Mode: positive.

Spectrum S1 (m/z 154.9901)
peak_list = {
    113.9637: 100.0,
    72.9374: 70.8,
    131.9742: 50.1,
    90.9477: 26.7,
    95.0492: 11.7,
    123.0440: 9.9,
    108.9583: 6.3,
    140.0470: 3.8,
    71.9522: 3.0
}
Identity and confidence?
Likely inorganic or metal-containing ion. (p = 0.80). Retention 161 s.

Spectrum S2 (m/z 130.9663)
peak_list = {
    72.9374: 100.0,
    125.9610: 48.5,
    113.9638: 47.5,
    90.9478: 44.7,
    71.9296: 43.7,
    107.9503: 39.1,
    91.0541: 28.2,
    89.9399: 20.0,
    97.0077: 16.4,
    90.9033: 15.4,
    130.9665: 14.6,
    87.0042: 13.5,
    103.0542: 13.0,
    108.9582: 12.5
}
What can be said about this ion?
Likely inorganic or metal-containing ion. (p = 0.80). Retention 161 s.

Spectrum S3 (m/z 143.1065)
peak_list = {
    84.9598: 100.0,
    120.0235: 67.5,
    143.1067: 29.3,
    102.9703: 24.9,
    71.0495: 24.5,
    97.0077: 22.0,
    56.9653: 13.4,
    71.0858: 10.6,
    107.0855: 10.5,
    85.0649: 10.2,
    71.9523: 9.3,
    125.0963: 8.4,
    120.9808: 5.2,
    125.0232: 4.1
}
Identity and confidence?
Ion formula C8H15O2+; adduct and structure open. A better scan would help confirm this. Much of the strong signal is not assigned to this ion. Retention 162 s.

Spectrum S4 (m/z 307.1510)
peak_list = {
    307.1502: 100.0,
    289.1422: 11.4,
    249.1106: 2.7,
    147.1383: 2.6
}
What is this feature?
Ion formula C15H24NaO5+; adduct and structure open. Retention 165 s.

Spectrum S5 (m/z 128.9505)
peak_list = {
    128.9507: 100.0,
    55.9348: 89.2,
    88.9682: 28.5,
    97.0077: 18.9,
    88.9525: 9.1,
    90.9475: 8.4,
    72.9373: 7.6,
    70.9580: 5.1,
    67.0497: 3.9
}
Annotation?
Likely inorganic or metal-containing ion. (p = 0.80). Retention 166 s.

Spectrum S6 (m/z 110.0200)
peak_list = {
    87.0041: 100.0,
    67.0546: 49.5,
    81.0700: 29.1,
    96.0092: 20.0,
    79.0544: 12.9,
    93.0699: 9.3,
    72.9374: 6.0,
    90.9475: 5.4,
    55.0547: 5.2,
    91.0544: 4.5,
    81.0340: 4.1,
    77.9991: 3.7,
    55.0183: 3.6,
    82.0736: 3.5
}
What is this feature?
Unassigned. Retention 166 s.

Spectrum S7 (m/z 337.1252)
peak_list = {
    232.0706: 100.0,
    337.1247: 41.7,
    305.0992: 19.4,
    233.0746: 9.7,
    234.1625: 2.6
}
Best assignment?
Likely formula C15H22O7 ([M+Na]+, ion C15H22NaO7+). (p = 0.87). Retention 168 s.
Chance of each structure for C15H22O7 [M+Na]+: COc1cc(C=CCO)cc(OC)c1OC(CO)C(O)CO (in silico), p=0.18; not listed, p=0.82
Assigned peaks: 232.0706 C11H13NaO4+•; 305.0992 C14H18NaO6+; 337.1247 C15H22NaO7+ precursor

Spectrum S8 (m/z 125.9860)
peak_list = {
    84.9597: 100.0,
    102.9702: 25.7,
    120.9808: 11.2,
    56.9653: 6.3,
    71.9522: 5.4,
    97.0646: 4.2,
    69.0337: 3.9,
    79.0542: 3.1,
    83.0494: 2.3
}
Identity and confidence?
Probably not a sample metabolite as such: calcium adduct ion, CaC3H4NO2+. (p = 0.65). Retention 173 s.

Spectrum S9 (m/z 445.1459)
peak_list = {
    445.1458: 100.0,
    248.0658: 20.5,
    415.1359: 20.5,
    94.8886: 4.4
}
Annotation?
Tentative composition C21H26NaO9+. (p = 0.85). Retention 173 s.
Assigned peaks: 248.0658 C11H13NaO5+•; 415.1359 C20H24NaO8+; 445.1458 C21H26NaO9+ precursor

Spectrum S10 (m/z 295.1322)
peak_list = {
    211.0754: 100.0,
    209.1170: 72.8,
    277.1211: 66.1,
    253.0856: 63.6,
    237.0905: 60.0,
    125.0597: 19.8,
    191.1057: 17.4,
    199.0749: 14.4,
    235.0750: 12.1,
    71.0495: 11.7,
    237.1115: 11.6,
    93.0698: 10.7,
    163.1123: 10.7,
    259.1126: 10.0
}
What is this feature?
Likely formula C19H18O3 ([M+H]+, ion C19H19O3+). (p = 0.87). Retention 174 s.
Chance of each structure for C19H18O3 [M+H]+: O=C1C=CCCc2ccc(O)c(c2)-c2cc(ccc2O)CC1, p=0.13; O=C1C=CCCCc2ccc(O)c(c2)-c2cc(ccc2O)C1, p=0.07; O=C1C=CCc2ccc(O)c(c2)-c2cc(ccc2O)CCC1, p=0.04; not listed, p=0.76
Assigned peaks: 71.0495 C4H7O+; 93.0698 C7H9+; 125.0597 C7H9O2+; 163.1123 C11H15O+; 191.1057 C12H15O2+; 199.0749 C13H11O2+; 211.0754 C14H11O2+; 235.0750 C16H11O2+; 237.0905 C16H13O2+; 253.0856 C16H13O3+

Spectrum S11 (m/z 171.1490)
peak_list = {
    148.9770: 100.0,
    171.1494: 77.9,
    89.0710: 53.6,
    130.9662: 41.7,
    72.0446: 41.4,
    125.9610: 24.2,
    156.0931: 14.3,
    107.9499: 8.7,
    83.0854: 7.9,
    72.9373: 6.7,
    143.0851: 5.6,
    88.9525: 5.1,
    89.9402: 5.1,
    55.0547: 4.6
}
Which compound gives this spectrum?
Tentative composition C9H19N2O+. Retention 175 s.

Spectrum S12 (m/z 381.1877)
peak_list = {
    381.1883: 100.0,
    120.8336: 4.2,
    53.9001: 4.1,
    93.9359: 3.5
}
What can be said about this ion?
Tentative composition C18H30NaO7+. A better scan would help confirm this. Retention 176 s.

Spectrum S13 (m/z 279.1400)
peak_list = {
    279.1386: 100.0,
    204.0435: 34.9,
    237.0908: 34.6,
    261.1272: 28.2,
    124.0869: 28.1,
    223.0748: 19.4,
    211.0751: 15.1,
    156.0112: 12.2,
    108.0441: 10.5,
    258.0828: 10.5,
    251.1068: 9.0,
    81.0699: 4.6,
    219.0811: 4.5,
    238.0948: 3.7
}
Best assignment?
Tentative composition C19H19O2+. (p = 0.74). Retention 177 s.
Assigned peaks: 81.0699 C6H9+; 211.0751 C14H11O2+; 219.0811 C16H11O+; 223.0748 C15H11O2+; 237.0908 C16H13O2+; 251.1068 C17H15O2+; 261.1272 C19H17O+; 279.1386 C19H19O2+ precursor

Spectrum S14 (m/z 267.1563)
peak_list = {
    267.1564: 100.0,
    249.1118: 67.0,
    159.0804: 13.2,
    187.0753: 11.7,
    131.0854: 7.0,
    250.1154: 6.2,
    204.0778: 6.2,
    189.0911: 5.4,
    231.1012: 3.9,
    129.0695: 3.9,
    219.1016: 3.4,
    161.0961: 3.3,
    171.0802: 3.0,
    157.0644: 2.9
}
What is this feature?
Unassigned. Retention 178 s.

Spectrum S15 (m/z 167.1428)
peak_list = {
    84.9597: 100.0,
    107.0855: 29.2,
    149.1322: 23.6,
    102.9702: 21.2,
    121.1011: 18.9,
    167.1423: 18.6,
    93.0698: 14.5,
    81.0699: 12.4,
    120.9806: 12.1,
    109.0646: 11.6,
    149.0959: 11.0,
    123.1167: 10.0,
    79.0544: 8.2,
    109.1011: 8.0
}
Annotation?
Likely formula C11H18O ([M+H]+, ion C11H19O+). Retention 183 s.

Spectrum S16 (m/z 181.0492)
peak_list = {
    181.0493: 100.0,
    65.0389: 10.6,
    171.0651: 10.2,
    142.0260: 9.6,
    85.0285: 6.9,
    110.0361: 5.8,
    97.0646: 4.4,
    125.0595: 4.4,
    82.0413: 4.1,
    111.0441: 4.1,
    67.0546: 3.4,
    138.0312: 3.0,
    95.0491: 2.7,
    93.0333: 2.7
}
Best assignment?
[M+H-H2O]+ of C9H10O5; best candidate, uncertain: Syringic acid, COc1cc(C(=O)O)cc(OC)c1O. (p = 0.55). Retention 183 s.
Chance of each structure for C9H10O5 [M+H-H2O]+: Syringic acid, COc1cc(C(=O)O)cc(OC)c1O, p=0.55; 3-Hydroxy-4,5-dimethoxybenzoic acid, COc1cc(C(=O)O)cc(O)c1OC, p=0.05; not listed, p=0.40
Assigned peaks: 65.0389 C5H5+; 67.0546 C5H7+; 85.0285 C4H5O2+; 93.0333 C6H5O+; 95.0491 C6H7O+; 97.0646 C6H9O+; 110.0361 C6H6O2+•; 111.0441 C6H7O2+; 125.0595 C7H9O2+; 138.0312 C7H6O3+•; 142.0260 C6H6O4+•; 181.0493 C9H9O4+ precursor

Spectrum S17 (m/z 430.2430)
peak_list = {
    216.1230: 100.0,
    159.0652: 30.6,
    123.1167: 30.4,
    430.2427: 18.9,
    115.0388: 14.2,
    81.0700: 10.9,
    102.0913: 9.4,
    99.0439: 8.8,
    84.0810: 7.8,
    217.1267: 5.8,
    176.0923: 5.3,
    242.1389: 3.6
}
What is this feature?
Likely COC(=O)CCC(=O)OCCN1C(C)(C)CC(OC(=O)CCC(=O)OC)CC1(C)C (C21H35NO8, [M+H]+). Likely class: Carboxylic acids and derivatives. (p = 0.78). Retention 184 s.
Chance of each structure for C21H35NO8 [M+H]+: COC(=O)CCC(=O)OCCN1C(C)(C)CC(OC(=O)CCC(=O)OC)CC1(C)C, p=0.78; not listed, p=0.22
Assigned peaks: 81.0700 C6H9+; 84.0810 C5H10N+ tetrahydropyridinium (piperidine type); 99.0439 C5H7O2+; 102.0913 C5H12NO+; 115.0388 C5H7O3+ (piece *C(=O)CCC(=O)OC); 123.1167 C9H15+; 159.0652 C7H11O4+ (piece *CCOC(=O)CCC(=O)OC); 176.0923 C7H14NO4+; 216.1230 C10H18NO4+; 430.2427 C21H36NO8+ precursor

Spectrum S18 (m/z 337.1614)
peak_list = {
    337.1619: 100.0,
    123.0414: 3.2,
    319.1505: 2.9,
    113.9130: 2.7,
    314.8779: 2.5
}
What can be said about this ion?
Tentative composition C16H26NaO6+. (p = 0.90). Retention 185 s.
Assigned peaks: 123.0414 C5H8NaO2+; 319.1505 C16H24NaO5+; 337.1619 C16H26NaO6+ precursor

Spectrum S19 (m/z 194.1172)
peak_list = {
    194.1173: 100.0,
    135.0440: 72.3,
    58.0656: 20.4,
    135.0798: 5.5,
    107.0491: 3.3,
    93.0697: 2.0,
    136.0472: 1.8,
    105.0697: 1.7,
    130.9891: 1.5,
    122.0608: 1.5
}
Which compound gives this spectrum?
Likely formula C11H16NO2 ([M]+, ion C11H16NO2+). (p = 0.87). Retention 186 s.
Chance of each structure for C11H16NO2 [M]+: (4-carboxyphenyl)methyl-trimethylazanium, C[N+](C)(C)Cc1ccc(C(=O)O)cc1, p=0.53; (3-carboxyphenyl)methyl-trimethylazanium, C[N+](C)(C)Cc1cccc(C(=O)O)c1, p=0.06; not listed, p=0.41
Assigned peaks: 58.0656 C3H8N+; 107.0491 C7H7O+; 135.0440 C8H7O2+; 135.0798 C9H11O+; 194.1173 C11H16NO2+ precursor

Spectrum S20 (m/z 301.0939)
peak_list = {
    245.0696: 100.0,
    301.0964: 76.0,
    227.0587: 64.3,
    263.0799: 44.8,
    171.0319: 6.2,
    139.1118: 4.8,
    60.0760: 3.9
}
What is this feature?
Likely metal adduct ion. (p = 0.64). Retention 188 s.

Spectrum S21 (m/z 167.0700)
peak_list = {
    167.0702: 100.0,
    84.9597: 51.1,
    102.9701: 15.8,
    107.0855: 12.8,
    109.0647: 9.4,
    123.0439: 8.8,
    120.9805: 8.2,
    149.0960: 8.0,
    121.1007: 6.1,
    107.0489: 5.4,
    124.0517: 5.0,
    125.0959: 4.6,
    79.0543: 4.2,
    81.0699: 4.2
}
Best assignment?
Ion formula C9H11O3+; adduct and structure open. Retention 188 s.

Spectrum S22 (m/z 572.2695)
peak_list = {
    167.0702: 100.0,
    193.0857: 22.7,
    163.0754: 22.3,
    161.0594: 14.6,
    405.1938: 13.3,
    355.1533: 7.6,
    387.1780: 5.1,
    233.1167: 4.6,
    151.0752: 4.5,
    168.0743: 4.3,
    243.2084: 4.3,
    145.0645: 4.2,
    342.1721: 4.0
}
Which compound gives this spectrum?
[M+NH4]+ of C27H38O12; a weak lead is Ssioriside, COc1cc(CC(CO)C(COC2OCC(O)C(O)C2O)Cc2cc(OC)c(O)c(OC)c2)cc(OC)c1O or something close to it. Likely class: Lignan glycosides. (p = 0.67). Retention 189 s.
Chance of each structure for C27H38O12 [M+NH4]+: Ssioriside, COc1cc(CC(CO)C(COC2OCC(O)C(O)C2O)Cc2cc(OC)c(O)c(OC)c2)cc(OC)c1O, p=0.67; not listed, p=0.33
Assigned peaks: 145.0645 C10H9O+; 151.0752 C9H11O2+; 161.0594 C10H9O2+; 163.0754 C10H11O2+; 167.0702 C9H11O3+; 193.0857 C11H13O3+; 233.1167 C14H17O3+; 405.1938 C25H27NO4+•

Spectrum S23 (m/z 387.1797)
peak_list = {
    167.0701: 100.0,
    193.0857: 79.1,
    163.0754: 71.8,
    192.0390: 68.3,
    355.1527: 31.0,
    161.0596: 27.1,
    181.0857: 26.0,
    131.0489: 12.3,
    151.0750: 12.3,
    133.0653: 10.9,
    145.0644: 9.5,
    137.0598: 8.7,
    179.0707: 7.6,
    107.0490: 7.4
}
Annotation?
Tentative composition C22H27O6+. (p = 0.63). Retention 189 s.
Assigned peaks: 107.0490 C7H7O+; 131.0489 C9H7O+; 133.0653 C9H9O+; 137.0598 C8H9O2+; 145.0644 C10H9O+; 151.0750 C9H11O2+; 161.0596 C10H9O2+; 163.0754 C10H11O2+; 167.0701 C9H11O3+; 179.0707 C10H11O3+; 181.0857 C10H13O3+; 193.0857 C11H13O3+; 355.1527 C21H23O5+

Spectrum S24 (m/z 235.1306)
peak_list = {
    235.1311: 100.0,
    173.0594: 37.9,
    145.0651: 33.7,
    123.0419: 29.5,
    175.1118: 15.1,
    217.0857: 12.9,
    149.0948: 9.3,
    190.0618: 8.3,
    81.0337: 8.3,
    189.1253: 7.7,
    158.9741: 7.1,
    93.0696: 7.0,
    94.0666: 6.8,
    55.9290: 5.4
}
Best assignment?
Losses from the precursor: CH2O2 to 189.1253. Fragments with one fitting formula: 93.0696 C7H9+, 81.0337 C5H5O+. Retention 190 s.

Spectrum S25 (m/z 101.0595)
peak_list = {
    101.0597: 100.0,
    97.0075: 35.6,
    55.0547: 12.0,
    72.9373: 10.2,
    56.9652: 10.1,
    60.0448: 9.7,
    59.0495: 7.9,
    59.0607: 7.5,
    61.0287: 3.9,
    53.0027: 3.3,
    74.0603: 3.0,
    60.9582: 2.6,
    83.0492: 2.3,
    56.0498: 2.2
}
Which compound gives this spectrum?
Ion formula C5H9O2+; adduct and structure open. A better scan would help confirm this. Retention 191 s.

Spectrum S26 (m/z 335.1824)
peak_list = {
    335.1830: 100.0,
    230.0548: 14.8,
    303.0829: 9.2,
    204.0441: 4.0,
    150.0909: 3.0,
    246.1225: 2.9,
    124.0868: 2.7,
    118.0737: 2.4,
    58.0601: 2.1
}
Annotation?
Tentative composition C17H28NaO5+. A better scan would help confirm this. Retention 191 s.

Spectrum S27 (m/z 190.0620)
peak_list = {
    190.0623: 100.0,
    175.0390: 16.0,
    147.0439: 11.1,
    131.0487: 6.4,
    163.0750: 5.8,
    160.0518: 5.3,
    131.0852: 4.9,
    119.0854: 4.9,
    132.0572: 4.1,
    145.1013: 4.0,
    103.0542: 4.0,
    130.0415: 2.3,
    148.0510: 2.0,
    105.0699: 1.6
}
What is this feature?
Probably not a sample metabolite as such: calcium adduct ion, CaC5H14N2O3+. (p = 0.51). Retention 193 s.

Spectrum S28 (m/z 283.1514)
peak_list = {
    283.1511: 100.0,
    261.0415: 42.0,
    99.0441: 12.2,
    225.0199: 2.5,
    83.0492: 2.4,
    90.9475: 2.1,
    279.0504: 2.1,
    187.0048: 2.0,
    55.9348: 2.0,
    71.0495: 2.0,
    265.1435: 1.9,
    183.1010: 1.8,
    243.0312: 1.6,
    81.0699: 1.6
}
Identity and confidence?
Tentative composition C13H24NaO5+. The call may need more than this one scan. Retention 195 s.

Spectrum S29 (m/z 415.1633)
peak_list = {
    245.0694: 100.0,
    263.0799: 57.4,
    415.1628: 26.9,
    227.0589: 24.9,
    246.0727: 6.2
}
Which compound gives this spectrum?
Tentative formulas, best first: C17H27N4O6S+, score 0.09. Retention 195 s.

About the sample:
Organism: Homo sapiens
Acquired on: Q Exactive
Study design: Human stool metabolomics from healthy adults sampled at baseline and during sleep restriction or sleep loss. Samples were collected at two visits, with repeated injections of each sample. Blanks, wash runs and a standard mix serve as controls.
Time: visit 1
Extract: ethanol-water (9:1)
Method: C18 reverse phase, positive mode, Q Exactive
Treatment: baseline (normal sleep)
Material: stool
Project: ONR Primary - Stool
Keywords: metabolomics, GNPS, Humans, Sleep
Accession: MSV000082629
